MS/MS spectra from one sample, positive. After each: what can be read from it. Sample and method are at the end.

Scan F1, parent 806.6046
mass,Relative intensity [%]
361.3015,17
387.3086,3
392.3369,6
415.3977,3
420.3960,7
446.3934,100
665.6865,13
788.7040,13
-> Composition C47H85NO7P+; not identified further. This scan alone may not settle the call. RT 61.2 min.

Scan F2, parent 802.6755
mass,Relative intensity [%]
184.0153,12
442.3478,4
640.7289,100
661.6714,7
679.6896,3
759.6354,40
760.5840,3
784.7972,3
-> Composition C46H92NO9+; not identified further. This scan alone may not settle the call. Much of the strong signal is not assigned to this ion. RT 61.4 min.

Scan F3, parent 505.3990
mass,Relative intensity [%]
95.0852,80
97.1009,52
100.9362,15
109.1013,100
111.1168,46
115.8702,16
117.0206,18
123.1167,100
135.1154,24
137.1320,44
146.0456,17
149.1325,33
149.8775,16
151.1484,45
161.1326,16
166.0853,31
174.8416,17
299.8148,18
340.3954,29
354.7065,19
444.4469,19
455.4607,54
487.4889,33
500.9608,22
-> Fragments with one fitting formula: 161.1326 C12H17+, 151.1484 C11H19+, 149.1325 C11H17+, 137.1320 C10H17+, 123.1167 C9H15+, 111.1168 C8H15+, 109.1013 C8H13+, 97.1009 C7H13+, 95.0852 C7H11+. Candidate ion formulas, none certain: C30H53N2O4+ 0.42. RT 61.0 min.

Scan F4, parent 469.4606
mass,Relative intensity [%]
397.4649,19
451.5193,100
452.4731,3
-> Tentative composition C30H61O3+. This scan alone may not settle the call. Much of the strong signal is not assigned to this ion. RT 61.5 min.

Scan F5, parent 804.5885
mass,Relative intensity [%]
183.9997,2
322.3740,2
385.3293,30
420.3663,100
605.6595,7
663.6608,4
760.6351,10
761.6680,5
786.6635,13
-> Composition C47H83NO7P+; not identified further. This scan alone may not settle the call. RT 60.6 min.

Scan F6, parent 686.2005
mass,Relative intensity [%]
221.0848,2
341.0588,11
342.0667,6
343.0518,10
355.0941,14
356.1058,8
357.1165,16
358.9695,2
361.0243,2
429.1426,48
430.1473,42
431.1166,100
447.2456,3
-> Reads as siloxane background ion. This scan alone may not settle the call. RT 61.2 min.

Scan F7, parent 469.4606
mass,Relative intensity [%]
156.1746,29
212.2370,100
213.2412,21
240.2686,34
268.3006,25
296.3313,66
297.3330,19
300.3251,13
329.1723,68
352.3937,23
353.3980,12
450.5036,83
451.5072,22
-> Tentative composition C30H61O3+. This scan alone may not settle the call. RT 61.5 min.

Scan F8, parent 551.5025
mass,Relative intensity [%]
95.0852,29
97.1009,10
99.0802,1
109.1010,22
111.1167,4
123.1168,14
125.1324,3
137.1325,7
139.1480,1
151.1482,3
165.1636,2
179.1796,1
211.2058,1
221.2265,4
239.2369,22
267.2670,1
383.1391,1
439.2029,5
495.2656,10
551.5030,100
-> Composition C35H67O4+; not identified further. RT 61.1 min.
Peak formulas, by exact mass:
- 95.0852 C7H11+
- 97.1009 C7H13+
- 109.1010 C8H13+
- 111.1167 C8H15+
- 123.1168 C9H15+
- 125.1324 C9H17+
- 137.1325 C10H17+
- 151.1482 C11H19+
- 165.1636 C12H21+
- 211.2058 C14H27O+
- 221.2265 C16H29+
- 239.2369 C16H31O+
- 551.5030 precursor

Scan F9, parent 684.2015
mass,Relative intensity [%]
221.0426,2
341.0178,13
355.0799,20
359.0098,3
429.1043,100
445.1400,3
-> Reads as siloxane background ion. This scan alone may not settle the call. RT 61.2 min.

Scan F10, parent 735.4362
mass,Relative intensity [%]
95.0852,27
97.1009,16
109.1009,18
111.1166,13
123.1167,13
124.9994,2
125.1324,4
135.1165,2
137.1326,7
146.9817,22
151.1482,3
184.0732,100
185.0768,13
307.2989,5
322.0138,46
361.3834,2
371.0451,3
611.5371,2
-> Fragments with one fitting formula: 137.1326 C10H17+, 123.1167 C9H15+, 111.1166 C8H15+, 109.1009 C8H13+, 97.1009 C7H13+, 95.0852 C7H11+. RT 61.1 min.

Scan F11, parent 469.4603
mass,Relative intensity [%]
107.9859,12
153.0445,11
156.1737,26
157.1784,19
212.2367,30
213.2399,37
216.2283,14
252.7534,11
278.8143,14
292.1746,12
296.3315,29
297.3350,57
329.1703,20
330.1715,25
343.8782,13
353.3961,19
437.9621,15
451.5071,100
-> Tentative composition C30H61O3+. This scan alone may not settle the call. RT 61.3 min.

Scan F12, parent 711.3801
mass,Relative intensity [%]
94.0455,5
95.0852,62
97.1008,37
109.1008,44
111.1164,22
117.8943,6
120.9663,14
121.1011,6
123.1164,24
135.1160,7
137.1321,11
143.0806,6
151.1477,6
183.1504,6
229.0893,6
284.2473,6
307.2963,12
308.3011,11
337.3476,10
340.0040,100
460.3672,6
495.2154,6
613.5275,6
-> Fragments with one fitting formula: 151.1477 C11H19+, 137.1321 C10H17+, 123.1164 C9H15+, 121.1011 C9H13+, 111.1164 C8H15+, 109.1008 C8H13+, 97.1008 C7H13+, 95.0852 C7H11+. RT 60.9 min.

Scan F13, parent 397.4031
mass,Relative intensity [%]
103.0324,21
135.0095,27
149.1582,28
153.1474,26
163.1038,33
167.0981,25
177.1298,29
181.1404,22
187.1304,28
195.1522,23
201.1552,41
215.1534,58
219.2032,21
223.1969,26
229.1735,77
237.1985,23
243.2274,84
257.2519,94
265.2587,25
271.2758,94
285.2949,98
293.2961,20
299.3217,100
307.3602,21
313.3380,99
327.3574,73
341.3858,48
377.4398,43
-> Tentative composition C26H53O2+. This scan alone may not settle the call. Much of the strong signal is not assigned to this ion. RT 61.2 min.

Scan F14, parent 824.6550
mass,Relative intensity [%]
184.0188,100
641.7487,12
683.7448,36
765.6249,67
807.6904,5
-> Composition C48H91NO7P+; not identified further. This scan alone may not settle the call. RT 61.4 min.

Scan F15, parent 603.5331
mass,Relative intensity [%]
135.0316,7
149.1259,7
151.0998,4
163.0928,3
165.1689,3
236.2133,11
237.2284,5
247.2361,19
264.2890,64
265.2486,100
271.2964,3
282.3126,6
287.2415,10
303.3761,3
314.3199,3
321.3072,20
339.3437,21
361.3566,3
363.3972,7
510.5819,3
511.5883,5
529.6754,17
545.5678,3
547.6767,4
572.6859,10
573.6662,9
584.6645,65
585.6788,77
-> Composition C39H71O4+; not identified further. This scan alone may not settle the call. Much of the strong signal is not assigned to this ion. RT 61.7 min.

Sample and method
Source: Homo sapiens
Instrument: LTQ Orbitrap Velos
Method: lipidomics, positive mode
Material: Calu-3 2B4 cells
Treatment: MERS-CoV delta4b mutant infection
Time: 18 hours
Dataset: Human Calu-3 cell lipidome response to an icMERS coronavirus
